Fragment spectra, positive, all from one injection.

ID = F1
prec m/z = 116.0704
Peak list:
50.0066  12.7, 70.0651  100.0 (C4H8N+ (CH2O2 lost)), 72.0809  33.8 (C4H10N+ (CO2 lost)), 98.0963  21.2, 116.0710  32.7 (precursor)
Result: C5H10NO2+; most likely C5H9NO2 as [M+H]+. No structure assigned. Likely class: Carboxylic acids and derivatives. Estimated probability 0.85. The spectrum may be mixed. RT = 1140 s CE 50.
Possible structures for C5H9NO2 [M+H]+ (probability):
Proline, O=C(O)C1CCCN1 (34%)
not listed (66%)

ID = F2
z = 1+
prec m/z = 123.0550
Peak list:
76.0941  6.1, 80.0492  16.1 (C5H6N+ (HNCO lost)), 96.0446  4.0 (C5H6NO+ (HCN lost)), 123.0552  100.0 (precursor)
Result: C6H7N2O+; most likely C6H6N2O as [M+H]+. No structure assigned. Estimated probability 0.83. RT = 1140 s CE 50.
Possible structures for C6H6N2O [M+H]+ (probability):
Nicotinamide, NC(=O)c1cccnc1 (49%)
Isonicotinamide, NC(=O)c1ccncc1 (18%)
CC1=NNC(=O)C12C=C2 (in silico) (3%)
not listed (30%)

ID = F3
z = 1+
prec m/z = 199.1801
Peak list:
46.9330  20.2, 74.0965  100.0 (C4H12N+ (C7H11NO lost)), 100.0758  28.7 (C5H10NO+ (C6H13N lost)), 161.0049  24.9
Result: C11H23N2O+; most likely C11H22N2O as [M+H]+. No structure assigned. Estimated probability 0.80. RT = 1141 s CE 50.
Possible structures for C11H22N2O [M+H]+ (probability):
3-cyclohexyl-1,1-diethylurea, CCN(CC)C(=O)NC1CCCCC1 (37%)
not listed (63%)

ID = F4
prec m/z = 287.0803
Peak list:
97.0050  57.8 (CH6O3P+ (C8H15O3P lost)), 135.0204  26.6 (C4H8O3P+ (C5H13O3P lost)), 177.0674  100.0 (C7H14O3P+ (C2H7O3P lost)), 180.0810  76.1
Result: Ion formula probably C9H21O6P2+. Estimated probability 0.56. RT = 1141 s CE 50.
Possible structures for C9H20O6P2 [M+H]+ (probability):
CCC1(COP(C)(=O)OC)COP(C)(=O)OC1 (47%)
not listed (53%)

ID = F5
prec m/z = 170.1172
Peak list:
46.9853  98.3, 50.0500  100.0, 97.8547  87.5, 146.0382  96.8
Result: Ion formula probably C9H16NO2+. Some main peaks are unassigned, so the spectrum may be mixed. RT = 1141 s CE 50.

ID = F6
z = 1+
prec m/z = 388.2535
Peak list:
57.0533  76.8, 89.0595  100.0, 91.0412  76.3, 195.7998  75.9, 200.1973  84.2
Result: Ion formula probably C16H38NO9+. RT = 1141 s CE 50.

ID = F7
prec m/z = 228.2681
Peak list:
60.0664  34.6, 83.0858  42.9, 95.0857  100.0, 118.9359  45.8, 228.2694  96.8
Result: The ion is C15H34N+. The spectrum may be mixed. RT = 1141 s CE 50.

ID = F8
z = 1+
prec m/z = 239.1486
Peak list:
71.0333  14.8, 89.0596  100.0 (C4H9O2+ (C6H14O4 lost)), 103.9335  13.1, 133.0859  24.6 (C6H13O3+ (C4H10O3 lost))
Result: Tentatively pentaethylene glycol, OCCOCCOCCOCCOCCO (C10H22O6, [M+H]+). Estimated probability 0.59. RT = 1141 s CE 50.
Possible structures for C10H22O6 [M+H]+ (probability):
pentaethylene glycol, OCCOCCOCCOCCOCCO (59%)
not listed (41%)

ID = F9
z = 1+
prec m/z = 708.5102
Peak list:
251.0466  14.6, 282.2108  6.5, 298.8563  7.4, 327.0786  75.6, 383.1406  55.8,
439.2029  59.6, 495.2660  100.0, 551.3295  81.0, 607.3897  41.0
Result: Ranked ion formulas (unconfirmed): C44H71NO4P+ 0.29. RT = 1141 s CE 50.

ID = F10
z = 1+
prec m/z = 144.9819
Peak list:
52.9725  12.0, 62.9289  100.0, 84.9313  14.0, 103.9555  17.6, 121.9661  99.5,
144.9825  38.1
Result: Reads as inorganic or metal-containing ion. Estimated probability 0.65. RT = 1142 s CE 50.

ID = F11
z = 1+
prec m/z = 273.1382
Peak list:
100.0026  34.0, 167.0728  90.3 (C12H9N+•), 178.2237  35.8, 180.0812  100.0 (C13H10N+ (C6H7N lost))
Result: Ion formula probably C19H17N2+. Estimated probability 0.51. RT = 1143 s CE 50.
Possible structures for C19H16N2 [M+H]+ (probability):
N,N'-diphenylbenzenecarboximidamide, c1ccc(N=C(Nc2ccccc2)c2ccccc2)cc1 (15%)
not listed (85%)

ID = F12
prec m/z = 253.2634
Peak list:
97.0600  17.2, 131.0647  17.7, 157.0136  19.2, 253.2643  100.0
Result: Ion formula probably C16H33N2+. A better scan would help confirm this. RT = 1143 s CE 50.

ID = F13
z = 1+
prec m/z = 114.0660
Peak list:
44.0494  78.1 (C2H6N+ (C2H2N2O lost)), 71.0687  5.0, 72.0808  14.4, 86.0710  7.2 (C3H8N3+ (CO lost)), 99.9345  4.8,
110.0524  5.8, 114.0659  100.0 (precursor)
Result: Likely Creatinine, CN1CC(=O)NC1=N (C4H7N3O, [M+H]+). Estimated probability 0.85. RT = 1143 s CE 50.
Possible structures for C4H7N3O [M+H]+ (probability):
Creatinine, CN1CC(=O)NC1=N (85%)
not listed (15%)

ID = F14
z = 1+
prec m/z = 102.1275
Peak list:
46.0650  5.1 (C2H8N+ (C4H8 lost)), 58.0651  5.8 (C3H8N+ (C3H8 lost)), 74.0963  7.7 (C4H12N+ (C2H4 lost)), 102.1276  100.0 (precursor)
Result: Likely Triethylamine, CCN(CC)CC (C6H15N, [M+H]+). Likely class: Organonitrogen compounds. Estimated probability 0.71. RT = 1144 s CE 50.
Possible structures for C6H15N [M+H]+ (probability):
Triethylamine, CCN(CC)CC (71%)
not listed (29%)

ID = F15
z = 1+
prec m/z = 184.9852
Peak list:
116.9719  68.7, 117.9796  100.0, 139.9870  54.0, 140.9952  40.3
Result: Reads as inorganic or metal-containing ion. Estimated probability 0.65. RT = 1144 s CE 50.

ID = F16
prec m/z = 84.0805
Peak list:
42.0338  100.0 (C2H4N+ (C3H6 lost)), 43.9312  21.4, 84.0807  24.3 (precursor)
Result: The ion is C5H10N+. A better scan would help confirm this. Estimated probability 0.97. RT = 1145 s CE 50.

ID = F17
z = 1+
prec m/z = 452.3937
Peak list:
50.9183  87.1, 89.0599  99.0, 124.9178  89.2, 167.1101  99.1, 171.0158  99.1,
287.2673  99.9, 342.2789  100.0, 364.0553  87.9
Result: Ion formula probably C24H54NO6+. A better scan would help confirm this. Some main peaks are unassigned, so the spectrum may be mixed. RT = 1145 s CE 50.

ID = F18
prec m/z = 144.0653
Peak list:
72.0811  36.9 (C4H10N+ (C2O3 lost)), 98.0599  48.7 (C5H8NO+ (CH2O2 lost)), 123.9799  38.3, 144.0657  100.0 (precursor)
Result: C6H10NO3+; most likely C6H9NO3 as [M+H]+. No structure assigned. Estimated probability 0.84. The spectrum may be mixed. RT = 1146 s CE 50.

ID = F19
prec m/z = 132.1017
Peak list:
44.0496  6.8 (C2H6N+ (C4H8O2 lost)), 69.0697  14.1 (C5H9+ (CH5NO2 lost)), 72.9089  6.2, 79.0886  6.4, 86.0962  100.0 (C5H12N+ (CH2O2 lost))
Result: C6H14NO2+; most likely C6H13NO2 as [M+H]+. No structure assigned. Estimated probability 0.83. RT = 1147 s CE 50.
Possible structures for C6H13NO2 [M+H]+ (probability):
Isoleucine, CCC(C)C(N)C(=O)O (30%)
Leucine, CC(C)CC(N)C(=O)O (6%)
not listed (64%)

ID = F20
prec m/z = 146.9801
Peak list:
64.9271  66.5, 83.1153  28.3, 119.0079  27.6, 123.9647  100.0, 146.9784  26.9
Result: Reads as inorganic or metal-containing ion. Estimated probability 0.65. RT = 1147 s CE 50.

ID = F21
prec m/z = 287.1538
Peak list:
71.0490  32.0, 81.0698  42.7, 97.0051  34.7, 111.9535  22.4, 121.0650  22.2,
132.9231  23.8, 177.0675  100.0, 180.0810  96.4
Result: Low-mass fragments fit 121.0650 C8H9O+, 81.0698 C6H9+, 71.0490 C4H7O+. The spectrum may be mixed. RT = 1147 s CE 50.

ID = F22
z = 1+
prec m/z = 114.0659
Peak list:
44.0494  87.8 (C2H6N+ (C2H2N2O lost)), 68.0497  11.4, 72.0807  9.5, 86.0707  6.9 (C3H8N3+ (CO lost)), 114.0658  100.0 (precursor)
Result: Likely Creatinine, CN1CC(=O)NC1=N (C4H7N3O, [M+H]+). Estimated probability 0.86. RT = 1148 s CE 50.
Possible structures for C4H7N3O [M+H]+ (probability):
Creatinine, CN1CC(=O)NC1=N (86%)
not listed (14%)

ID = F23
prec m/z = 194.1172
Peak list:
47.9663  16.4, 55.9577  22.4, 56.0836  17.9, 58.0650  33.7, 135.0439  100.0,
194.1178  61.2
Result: Neutral losses: C3H9N to 135.0439. Low-mass fragments fit 58.0650 C3H8N+. RT = 1148 s CE 50.

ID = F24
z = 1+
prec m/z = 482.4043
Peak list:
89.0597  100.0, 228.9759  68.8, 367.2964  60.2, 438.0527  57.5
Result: The ion is C25H56NO7+. A better scan would help confirm this. RT = 1148 s CE 50.

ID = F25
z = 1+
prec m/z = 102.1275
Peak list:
46.0650  4.0 (C2H8N+ (C4H8 lost)), 58.0650  8.2 (C3H8N+ (C3H8 lost)), 74.0963  13.5 (C4H12N+ (C2H4 lost)), 102.1276  100.0 (precursor)
Result: Likely Triethylamine, CCN(CC)CC (C6H15N, [M+H]+). Estimated probability 0.71. RT = 1149 s CE 50.
Possible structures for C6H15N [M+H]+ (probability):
Triethylamine, CCN(CC)CC (71%)
not listed (29%)

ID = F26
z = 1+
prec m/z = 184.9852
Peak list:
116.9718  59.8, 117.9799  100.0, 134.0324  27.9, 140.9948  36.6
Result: Reads as inorganic or metal-containing ion. Estimated probability 0.65. RT = 1149 s CE 50.

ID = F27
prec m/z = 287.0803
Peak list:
81.0699  31.5 (C6H9+), 97.0049  44.8 (CH6O3P+ (C8H15O3P lost)), 177.0672  100.0 (C7H14O3P+ (C2H7O3P lost)), 180.0810  74.2, 181.0888  27.2
Result: C9H21O6P2+; most likely C9H20O6P2 as [M+H]+. No structure assigned. Estimated probability 0.70. RT = 1150 s CE 50.
Possible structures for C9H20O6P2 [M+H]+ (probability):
CCC1(COP(C)(=O)OC)COP(C)(=O)OC1 (27%)
not listed (73%)

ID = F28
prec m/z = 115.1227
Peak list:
55.0542  21.4 (C4H7+ (C2H8N2 lost)), 70.0651  21.3 (C4H8N+ (C2H7N lost)), 72.0807  100.0 (C4H10N+ (C2H5N lost)), 115.1230  17.0 (precursor)
Result: C6H15N2+; most likely C6H14N2 as [M+H]+. No structure assigned. Estimated probability 0.74. RT = 1150 s CE 50.
Possible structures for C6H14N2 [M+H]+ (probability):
2,4,5-trimethylimidazolidine, CC1NC(C)C(C)N1 (5%)
2-methyl-1,3-diazepane, CC1NCCCCN1 (4%)
N'-ethenylbutane-1,4-diamine, C=CNCCCCN (4%)
2-(aziridin-1-yl)-2-methylpropan-1-amine, CC(C)(CN)N1CC1 (3%)
not listed (84%)

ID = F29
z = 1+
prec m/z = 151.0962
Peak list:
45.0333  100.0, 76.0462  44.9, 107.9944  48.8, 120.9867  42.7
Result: C6H15O4+; most likely C6H14O4 as [M+H]+. No structure assigned. Some main peaks are unassigned, so the spectrum may be mixed. RT = 1151 s CE 50.

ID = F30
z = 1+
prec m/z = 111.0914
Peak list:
50.0247  1.8, 70.0650  19.8 (C4H8N+ (C2H3N lost)), 111.0915  100.0 (precursor)
Result: The ion is C6H11N2+. A better scan would help confirm this. Estimated probability 0.98. RT = 1152 s CE 50.

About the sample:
MS platform: Thermo Orbitrap Exploris 240
Run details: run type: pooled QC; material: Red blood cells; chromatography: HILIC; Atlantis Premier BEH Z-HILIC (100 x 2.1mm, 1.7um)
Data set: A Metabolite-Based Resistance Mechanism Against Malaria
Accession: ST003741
